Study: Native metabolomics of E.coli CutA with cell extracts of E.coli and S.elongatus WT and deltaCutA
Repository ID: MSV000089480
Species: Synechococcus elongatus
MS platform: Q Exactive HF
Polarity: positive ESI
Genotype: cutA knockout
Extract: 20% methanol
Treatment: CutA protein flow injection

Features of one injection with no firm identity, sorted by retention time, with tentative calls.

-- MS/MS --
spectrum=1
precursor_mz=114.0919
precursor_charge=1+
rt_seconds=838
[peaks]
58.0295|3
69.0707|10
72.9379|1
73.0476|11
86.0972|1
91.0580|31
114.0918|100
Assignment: Ion C6H12NO+, likely [M+H]+ of C6H11NO; structure open.

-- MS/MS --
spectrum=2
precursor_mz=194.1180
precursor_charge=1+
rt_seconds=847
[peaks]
58.0660|29 = C3H8N+ loss of C8H8O2
107.0492|8 = C7H7O+ loss of C4H9NO
117.9185|6
135.0444|83 = C8H7O2+ loss of C3H9N
194.1181|100 = precursor
Assignment: [M]+ of C11H16NO2; best candidate, uncertain: (4-carboxyphenyl)methyl-trimethylazanium, C[N+](C)(C)Cc1ccc(C(=O)O)cc1. (p = 0.58).
Chance of each structure for C11H16NO2 [M]+: 58% (4-carboxyphenyl)methyl-trimethylazanium, C[N+](C)(C)Cc1ccc(C(=O)O)cc1 | 6% (3-carboxyphenyl)methyl-trimethylazanium, C[N+](C)(C)Cc1cccc(C(=O)O)c1 | 36% other

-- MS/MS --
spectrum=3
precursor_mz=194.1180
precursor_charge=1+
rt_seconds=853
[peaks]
52.1331|6
58.0659|28 = C3H8N+ loss of C8H8O2
67.5040|5
73.2351|5
86.2084|6
135.0443|99 = C8H7O2+ loss of C3H9N
194.1177|100 = precursor
Assignment: [M]+ of C11H16NO2; best candidate, uncertain: (4-carboxyphenyl)methyl-trimethylazanium, C[N+](C)(C)Cc1ccc(C(=O)O)cc1. (p = 0.58).
Chance of each structure for C11H16NO2 [M]+: 58% (4-carboxyphenyl)methyl-trimethylazanium, C[N+](C)(C)Cc1ccc(C(=O)O)cc1 | 6% (3-carboxyphenyl)methyl-trimethylazanium, C[N+](C)(C)Cc1cccc(C(=O)O)c1 | 36% other

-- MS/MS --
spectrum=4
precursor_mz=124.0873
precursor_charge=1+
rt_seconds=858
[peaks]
59.6258|5
83.0607|11 = C4H7N2+ loss of C2H3N
124.0872|100 = precursor
Assignment: Ion formula C6H10N3+; adduct and structure open. A better scan would help confirm this. (p = 0.93)

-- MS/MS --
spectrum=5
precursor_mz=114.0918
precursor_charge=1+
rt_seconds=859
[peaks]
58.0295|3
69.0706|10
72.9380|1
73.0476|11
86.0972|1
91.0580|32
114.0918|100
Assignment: Ion formula C6H12NO+; adduct and structure open.

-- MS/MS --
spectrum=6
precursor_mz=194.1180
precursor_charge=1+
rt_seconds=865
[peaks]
58.0659|40 = C3H8N+ loss of C8H8O2
68.3605|5
90.4667|5
129.7234|6
135.0443|93 = C8H7O2+ loss of C3H9N
181.3563|5
194.1177|100 = precursor
Assignment: [M]+ of C11H16NO2; best candidate, uncertain: (4-carboxyphenyl)methyl-trimethylazanium, C[N+](C)(C)Cc1ccc(C(=O)O)cc1. (p = 0.58).
Chance of each structure for C11H16NO2 [M]+: 58% (4-carboxyphenyl)methyl-trimethylazanium, C[N+](C)(C)Cc1ccc(C(=O)O)cc1 | 6% (3-carboxyphenyl)methyl-trimethylazanium, C[N+](C)(C)Cc1cccc(C(=O)O)c1 | 36% other

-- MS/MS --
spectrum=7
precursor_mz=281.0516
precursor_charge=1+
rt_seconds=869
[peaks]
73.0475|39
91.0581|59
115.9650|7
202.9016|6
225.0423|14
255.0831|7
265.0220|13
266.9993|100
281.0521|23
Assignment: Likely siloxane background ion. (p = 0.95)

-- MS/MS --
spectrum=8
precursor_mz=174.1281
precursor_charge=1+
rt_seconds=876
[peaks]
77.9627|4
104.0128|4
118.0654|10 = C8H8N+ loss of C4H8
132.0810|30 = C9H10N+ loss of C3H6
145.0888|6 = C10H11N+•
146.0972|6 = C10H12N+ loss of C2H4
158.0972|5 = C11H12N+ loss of CH4
159.1049|11 = C11H13N+•
169.0347|4
174.1281|100 = precursor
Assignment: [M+H]+ of C12H15N; probably 2,2,4-Trimethyl-1,2-dihydroquinoline, CC1=CC(C)(C)Nc2ccccc21 or a near isomer. Class: Quinolines and derivatives. (p = 0.84).
Chance of each structure for C12H15N [M+H]+: 44% 2,2,4-Trimethyl-1,2-dihydroquinoline, CC1=CC(C)(C)Nc2ccccc21 | 56% other

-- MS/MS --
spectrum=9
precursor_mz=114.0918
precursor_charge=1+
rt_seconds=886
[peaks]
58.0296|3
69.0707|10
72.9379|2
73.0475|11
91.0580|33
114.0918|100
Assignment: Ion formula C6H12NO+; adduct and structure open.

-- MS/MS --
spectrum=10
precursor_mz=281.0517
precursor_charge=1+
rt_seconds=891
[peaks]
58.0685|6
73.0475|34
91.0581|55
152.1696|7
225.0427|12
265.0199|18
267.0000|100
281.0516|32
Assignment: Likely siloxane background ion. (p = 0.95)

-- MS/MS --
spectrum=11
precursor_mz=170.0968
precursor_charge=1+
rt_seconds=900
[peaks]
75.6833|2
76.5651|3
92.0502|15 = C6H6N+ loss of C6H6
93.0577|15 = C6H7N+•
130.6753|3
170.0968|100 = precursor
Assignment: Ion formula C12H12N+; adduct and structure open. (p = 1.00)

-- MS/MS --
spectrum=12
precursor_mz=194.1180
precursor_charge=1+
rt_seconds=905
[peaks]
58.0659|29 = C3H8N+ loss of C8H8O2
58.6105|5
70.4940|7
82.3220|5
135.0444|96 = C8H7O2+ loss of C3H9N
194.1179|100 = precursor
Assignment: [M]+ of C11H16NO2; best candidate, uncertain: (4-carboxyphenyl)methyl-trimethylazanium, C[N+](C)(C)Cc1ccc(C(=O)O)cc1. (p = 0.58).
Chance of each structure for C11H16NO2 [M]+: 58% (4-carboxyphenyl)methyl-trimethylazanium, C[N+](C)(C)Cc1ccc(C(=O)O)cc1 | 6% (3-carboxyphenyl)methyl-trimethylazanium, C[N+](C)(C)Cc1cccc(C(=O)O)c1 | 36% other

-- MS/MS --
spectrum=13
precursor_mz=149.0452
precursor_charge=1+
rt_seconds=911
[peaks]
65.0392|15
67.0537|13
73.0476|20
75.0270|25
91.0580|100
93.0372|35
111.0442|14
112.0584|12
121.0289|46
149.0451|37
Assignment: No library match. Formula: undetermined. By mass alone: 111.0442 C6H7O2+.

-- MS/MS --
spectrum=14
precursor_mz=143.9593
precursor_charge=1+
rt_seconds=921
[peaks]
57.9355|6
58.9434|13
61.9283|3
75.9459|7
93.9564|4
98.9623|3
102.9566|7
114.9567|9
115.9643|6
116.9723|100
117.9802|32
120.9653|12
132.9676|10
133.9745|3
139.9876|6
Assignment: Likely inorganic or metal-containing ion. (p = 0.80)

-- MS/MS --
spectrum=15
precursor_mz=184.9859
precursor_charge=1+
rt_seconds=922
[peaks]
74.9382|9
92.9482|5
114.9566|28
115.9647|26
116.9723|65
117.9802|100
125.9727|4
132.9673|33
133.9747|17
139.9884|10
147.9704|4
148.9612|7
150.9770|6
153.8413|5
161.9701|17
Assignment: Likely inorganic or metal-containing ion. (p = 0.80)

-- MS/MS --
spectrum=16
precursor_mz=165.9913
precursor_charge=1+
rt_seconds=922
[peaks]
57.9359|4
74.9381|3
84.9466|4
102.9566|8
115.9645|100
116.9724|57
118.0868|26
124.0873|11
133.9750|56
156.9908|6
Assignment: Likely inorganic or metal-containing ion. (p = 0.80)

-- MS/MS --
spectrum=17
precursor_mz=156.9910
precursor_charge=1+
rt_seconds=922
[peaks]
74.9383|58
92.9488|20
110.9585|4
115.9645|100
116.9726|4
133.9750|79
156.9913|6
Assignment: Likely inorganic or metal-containing ion. (p = 0.80)

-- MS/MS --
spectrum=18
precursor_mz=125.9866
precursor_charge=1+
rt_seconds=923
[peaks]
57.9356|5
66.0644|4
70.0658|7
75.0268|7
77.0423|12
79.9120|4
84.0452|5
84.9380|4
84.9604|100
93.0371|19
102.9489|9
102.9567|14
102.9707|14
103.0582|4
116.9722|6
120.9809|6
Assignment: Likely inorganic or metal-containing ion. (p = 0.80)

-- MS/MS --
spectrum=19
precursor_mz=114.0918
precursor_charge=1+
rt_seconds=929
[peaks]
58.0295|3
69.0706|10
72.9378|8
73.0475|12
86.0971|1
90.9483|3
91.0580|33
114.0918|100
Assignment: Ion formula C6H12NO+; adduct and structure open.
